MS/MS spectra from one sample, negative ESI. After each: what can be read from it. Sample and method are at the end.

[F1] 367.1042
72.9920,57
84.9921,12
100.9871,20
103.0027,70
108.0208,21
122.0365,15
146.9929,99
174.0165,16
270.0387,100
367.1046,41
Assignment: Fragments with one fitting formula: 108.0208 C4H2N3O-. Tentative formulas, best first: C18H15N4O5-, score 0.13. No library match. Energy setting: 27.5.

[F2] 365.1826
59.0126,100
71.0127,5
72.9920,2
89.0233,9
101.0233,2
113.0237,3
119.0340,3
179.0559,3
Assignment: Tentative formulas, best first: C17H25N4O5-, score 0.56. Top candidate: [M-H]- of C17H26N4O5. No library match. Energy setting: 27.5.

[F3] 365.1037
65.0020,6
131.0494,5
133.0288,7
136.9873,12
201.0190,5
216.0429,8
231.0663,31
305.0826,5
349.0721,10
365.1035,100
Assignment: Mass differences fit C2H4O2 to 305.0826. Peaks explained: 349.0721 C20H13O6-, 231.0663 C13H11O4-. Ion formula probably C21H17O6-. Estimated probability 0.83. Energy setting: 27.5.

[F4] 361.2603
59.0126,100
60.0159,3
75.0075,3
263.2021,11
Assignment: Tentative formulas, best first: C20H33N4O2-, score 0.50. Top candidate: [M-H]- of C20H34N4O2. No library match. Energy setting: 27.5.

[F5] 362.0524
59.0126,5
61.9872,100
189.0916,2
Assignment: Likely inorganic or metal-containing ion. Estimated probability 0.80. Energy setting: 27.5.

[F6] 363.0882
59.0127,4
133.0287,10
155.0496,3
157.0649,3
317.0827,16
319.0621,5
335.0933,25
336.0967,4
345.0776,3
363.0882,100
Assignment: Mass differences fit H2O to 345.0776, CO to 335.0933, CH2O2 to 317.0827. Peaks explained: 335.0933 C20H15O5-, 317.0827 C20H13O4-. Ion formula probably C21H15O6-. Estimated probability 0.59. Energy setting: 27.5.

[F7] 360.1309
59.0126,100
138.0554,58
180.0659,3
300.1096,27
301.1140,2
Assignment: Mass differences fit C2H4O2 to 300.1096. Formula: undetermined. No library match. Energy setting: 27.5.

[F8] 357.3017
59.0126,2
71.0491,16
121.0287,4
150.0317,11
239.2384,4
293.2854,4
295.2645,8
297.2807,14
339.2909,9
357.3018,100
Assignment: Mass differences fit H2O to 339.2909, C2H4O2 to 297.2807, CH2O2 + H2O to 293.2854. Assigned ions: 339.2909 C21H39O3-, 297.2807 C19H37O2-, 295.2645 C19H35O2-, 293.2854 C20H37O-, 239.2384 C16H31O-. Ion formula probably C21H41O4-. Estimated probability 0.84. Energy setting: 27.5.

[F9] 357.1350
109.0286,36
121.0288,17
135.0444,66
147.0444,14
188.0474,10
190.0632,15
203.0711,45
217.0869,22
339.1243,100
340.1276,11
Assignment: Mass differences fit H2O to 339.1243. Ion C20H21O6-, likely [M-H]- of C20H22O6; structure open. Estimated probability 0.78. Energy setting: 27.5.

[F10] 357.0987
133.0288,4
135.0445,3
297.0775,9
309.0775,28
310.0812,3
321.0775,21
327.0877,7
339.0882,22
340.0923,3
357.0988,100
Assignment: Mass differences fit H2O to 339.0882, CH2O to 327.0877, 2 H2O to 321.0775, C2H4O2 to 297.0775. Peaks explained: 339.0882 C19H15O6-, 321.0775 C19H13O5-, 309.0775 C18H13O5-. Ion formula probably C19H17O7-. Estimated probability 0.88. Energy setting: 27.5.

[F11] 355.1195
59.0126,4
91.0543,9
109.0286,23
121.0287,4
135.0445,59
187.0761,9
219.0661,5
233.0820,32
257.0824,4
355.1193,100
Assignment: Ion C20H19O6-, likely [M-H]- of C20H20O6; structure open. Estimated probability 0.84. Energy setting: 27.5.

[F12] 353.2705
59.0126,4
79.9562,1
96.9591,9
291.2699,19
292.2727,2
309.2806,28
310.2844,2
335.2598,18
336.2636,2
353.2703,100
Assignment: Mass differences fit H2O to 335.2598, CO2 to 309.2806. Ion formula probably C21H37O4-. Estimated probability 0.88. Energy setting: 27.5.

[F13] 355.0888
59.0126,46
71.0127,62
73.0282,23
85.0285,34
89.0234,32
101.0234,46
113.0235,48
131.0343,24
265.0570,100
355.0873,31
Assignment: Assigned ions: 265.0570 C9H13O9-, 131.0343 C5H7O4-, 113.0235 C5H5O3-. Ion C12H19O12-, likely [M-H]- of C12H20O12; structure open. Energy setting: 27.5.

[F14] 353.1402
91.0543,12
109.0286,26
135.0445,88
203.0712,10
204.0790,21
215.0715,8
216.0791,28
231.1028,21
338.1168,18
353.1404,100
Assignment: Ion C21H21O5-, likely [M-H]- of C21H22O5; structure open. Estimated probability 0.75. Energy setting: 27.5.
Ranked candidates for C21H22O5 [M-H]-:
  Neorauflavane, COc1c2c(cc3c1CC(c1ccc(O)cc1O)CO3)OC(C)(C)C=C2 0.13
  something else 0.87

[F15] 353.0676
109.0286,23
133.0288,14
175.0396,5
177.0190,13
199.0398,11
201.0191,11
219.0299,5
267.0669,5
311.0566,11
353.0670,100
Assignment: Mass differences fit C2H2O to 311.0566, C3H2O3 to 267.0669. Formula: undetermined. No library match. Energy setting: 27.5.

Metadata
Study organism: Ormosia hosiei
MS platform: Q Exactive
Data set: Reference metabolome of Ormosia hosiei, several tissues, redundant spectra removed
